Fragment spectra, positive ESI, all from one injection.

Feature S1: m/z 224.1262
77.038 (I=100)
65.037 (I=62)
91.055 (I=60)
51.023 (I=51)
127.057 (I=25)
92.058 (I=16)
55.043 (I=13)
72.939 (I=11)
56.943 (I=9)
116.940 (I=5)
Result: Ion formula C12H18NO3+; adduct and structure open. A better scan would help confirm this. Confidence 0.92. RT = 0.2 min.
Peak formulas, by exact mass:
91.055 C7H7+
77.038 C6H5+
65.037 C5H5+
51.023 C4H3+

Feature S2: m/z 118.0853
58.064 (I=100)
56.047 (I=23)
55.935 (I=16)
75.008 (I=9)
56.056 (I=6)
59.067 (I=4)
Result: Ion formula C5H12NO2+; adduct and structure open. A better scan would help confirm this. Confidence 0.97. RT = 0.2 min.
Peak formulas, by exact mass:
58.064 C3H8N+ loss of C2H4O2

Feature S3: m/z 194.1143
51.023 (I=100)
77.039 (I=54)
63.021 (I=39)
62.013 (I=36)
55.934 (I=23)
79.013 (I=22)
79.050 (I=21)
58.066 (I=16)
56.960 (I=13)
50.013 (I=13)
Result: Small ions: 58.066 C3H8N+. RT = 0.3 min

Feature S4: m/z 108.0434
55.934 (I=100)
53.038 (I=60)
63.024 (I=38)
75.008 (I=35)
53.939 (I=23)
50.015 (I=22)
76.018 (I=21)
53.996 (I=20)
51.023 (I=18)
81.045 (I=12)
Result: Likely formula C6H5NO ([M+H]+, ion C6H6NO+). Confidence 0.81. RT = 0.4 min.
Ranked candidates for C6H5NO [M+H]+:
Pyridine-3-carbaldehyde, O=Cc1cccnc1: 0.17
something else: 0.83
Peak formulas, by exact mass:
63.024 C5H3+ loss of CH3NO
53.996 C2NO+ loss of C4H6
53.038 C4H5+ loss of C2HNO
51.023 C4H3+ loss of C2H3NO

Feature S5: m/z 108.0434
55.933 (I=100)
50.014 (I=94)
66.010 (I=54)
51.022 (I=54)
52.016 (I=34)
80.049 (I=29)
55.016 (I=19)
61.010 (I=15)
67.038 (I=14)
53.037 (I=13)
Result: Likely formula C6H5NO ([M+H]+, ion C6H6NO+). Confidence 0.76. RT = 0.4 min.
Ranked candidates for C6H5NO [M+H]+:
5-methylidenepyridin-2-one, C=C1C=CC(=O)N=C1: 0.04
Pyridine-3-carbaldehyde, O=Cc1cccnc1: 0.03
3-methylidenepyridin-2-one, C=C1C=CC=NC1=O: 0.03
something else: 0.90
Peak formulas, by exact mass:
80.049 C5H6N+ loss of CO
53.037 C4H5+ loss of C2HNO
52.016 C3H2N+ loss of C3H4O
51.022 C4H3+ loss of C2H3NO

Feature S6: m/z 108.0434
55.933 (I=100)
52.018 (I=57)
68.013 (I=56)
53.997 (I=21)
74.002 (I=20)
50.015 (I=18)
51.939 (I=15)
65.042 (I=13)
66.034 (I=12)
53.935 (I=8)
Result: Likely formula C6H5NO ([M+H]+, ion C6H6NO+). A better scan would help confirm this. Confidence 0.79. RT = 0.4 min.
Ranked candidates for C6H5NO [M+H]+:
Pyridine-3-carbaldehyde, O=Cc1cccnc1: 0.13
something else: 0.87
Peak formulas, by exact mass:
68.013 C3H2NO+ loss of C3H4
66.034 C4H4N+ loss of C2H2O
53.997 C2NO+ loss of C4H6
52.018 C3H2N+ loss of C3H4O

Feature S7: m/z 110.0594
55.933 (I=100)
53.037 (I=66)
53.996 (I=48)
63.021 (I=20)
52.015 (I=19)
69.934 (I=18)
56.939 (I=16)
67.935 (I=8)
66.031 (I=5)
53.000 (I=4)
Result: Ion formula C6H8NO+; adduct and structure open. A better scan would help confirm this. Some main peaks are unassigned, so the spectrum may be mixed. RT = 0.5 min

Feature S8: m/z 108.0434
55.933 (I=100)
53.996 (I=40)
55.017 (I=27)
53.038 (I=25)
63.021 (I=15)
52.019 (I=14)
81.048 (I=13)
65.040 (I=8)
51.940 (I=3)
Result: Ion formula C6H6NO+; adduct and structure open. A better scan would help confirm this. Some main peaks are unassigned, so the spectrum may be mixed. RT = 0.5 min

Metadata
Sample origin: Antarctic bacteria
Mass spectrometer: Agilent QTOF
Run details: medium: M2; treatment: lipopolysaccharide (LPS)
Project: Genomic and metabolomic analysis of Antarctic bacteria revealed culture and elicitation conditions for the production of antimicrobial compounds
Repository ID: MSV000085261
